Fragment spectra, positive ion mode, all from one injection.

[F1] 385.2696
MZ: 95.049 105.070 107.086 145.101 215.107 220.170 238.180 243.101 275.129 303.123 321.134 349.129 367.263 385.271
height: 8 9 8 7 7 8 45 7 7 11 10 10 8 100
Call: Candidate ion formulas, none certain: C20H37N2O5+, score 0.80. If right, neutral C20H36N2O5, [M+H]+. If C20H37N2O5+: fragments: 238.180 C14H24NO2+, 220.170 C14H22NO+, 107.086 C8H11+, 105.070 C8H9+, 95.049 C6H7O+. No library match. Eluted at 4.7 min.

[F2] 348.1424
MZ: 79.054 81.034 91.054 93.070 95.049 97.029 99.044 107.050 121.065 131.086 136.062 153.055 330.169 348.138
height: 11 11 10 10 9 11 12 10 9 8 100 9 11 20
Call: By mass alone: 153.055 C8H9O3+, 136.062 C5H6N5+, 131.086 C10H11+, 121.065 C8H9O+, 107.050 C7H7O+, 99.044 C5H7O2+, 97.029 C5H5O2+, 95.049 C6H7O+, 93.070 C7H9+, 91.054 C7H7+, 81.034 C5H5O+, 79.054 C6H7+. Commonly read as 136.062 (protonated adenine), though other structures fit. Formula: undetermined. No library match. Eluted at 0.9 min.

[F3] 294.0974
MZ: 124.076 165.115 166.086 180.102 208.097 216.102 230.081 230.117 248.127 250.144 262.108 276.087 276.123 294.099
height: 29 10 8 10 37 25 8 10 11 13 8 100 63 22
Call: C14H16NO6+; most likely C14H15NO6 as [M+H]+. No structure assigned. Estimated probability 0.71. Eluted at 3.7 min.
Peak assignments: m/z 124.076 C7H10NO+ | m/z 166.086 C9H12NO2+ | m/z 180.102 C10H14NO2+ | m/z 208.097 C11H14NO3+ | m/z 216.102 C13H14NO2+ | m/z 230.081 C13H12NO3+ | m/z 276.087 C14H14NO5+ | m/z 294.099 C14H16NO6+ precursor

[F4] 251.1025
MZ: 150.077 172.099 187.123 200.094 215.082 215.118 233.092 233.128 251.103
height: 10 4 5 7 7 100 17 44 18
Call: Ion formula probably C12H15N2O4+. Eluted at 3.0 min.

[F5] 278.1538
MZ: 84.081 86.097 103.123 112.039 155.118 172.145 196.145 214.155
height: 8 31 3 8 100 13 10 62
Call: By mass alone: 172.145 C8H18N3O+, 155.118 C8H15N2O+, 86.097 C5H12N+, 84.081 C5H10N+. Commonly read as 86.097 (leucine or isoleucine immonium), though other structures fit. Formula: undetermined. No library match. Eluted at 0.9 min.

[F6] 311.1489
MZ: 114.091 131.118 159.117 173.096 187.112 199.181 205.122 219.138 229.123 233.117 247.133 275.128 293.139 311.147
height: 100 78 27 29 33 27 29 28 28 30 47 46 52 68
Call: Losses from the precursor: H2O to 293.139, 2 H2O to 275.128, CH2O2 + H2O to 247.133. By mass alone: 159.117 C12H15+, 131.118 C6H15N2O+, 114.091 C6H12NO+. Formula: undetermined. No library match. Eluted at 5.3 min.

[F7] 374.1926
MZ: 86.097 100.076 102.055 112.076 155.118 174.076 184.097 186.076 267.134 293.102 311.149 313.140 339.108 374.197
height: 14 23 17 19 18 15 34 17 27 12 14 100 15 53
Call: By mass alone: 174.076 C7H12NO4+, 155.118 C8H15N2O+, 112.076 C6H10NO+, 102.055 C4H8NO2+, 100.076 C5H10NO+, 86.097 C5H12N+. Candidate ion formulas, none certain: C16H28N3O7+, score 0.40. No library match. Eluted at 2.7 min.

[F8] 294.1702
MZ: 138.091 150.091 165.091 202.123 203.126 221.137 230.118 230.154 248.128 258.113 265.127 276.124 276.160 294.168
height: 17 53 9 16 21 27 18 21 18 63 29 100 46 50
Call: Losses from the precursor: H2O to 276.160, C2H6O to 248.128, CH2O2 + H2O to 230.154. By mass alone: 165.091 C10H13O2+, 150.091 C9H12NO+, 138.091 C8H12NO+. Formula: undetermined. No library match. Eluted at 4.3 min.

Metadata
Source given for the study: environmental samples
Mass spectrometer: Q Exactive
This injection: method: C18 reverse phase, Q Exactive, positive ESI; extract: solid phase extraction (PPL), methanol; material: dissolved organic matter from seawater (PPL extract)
Title: Lab ETNP 2017 and 2018
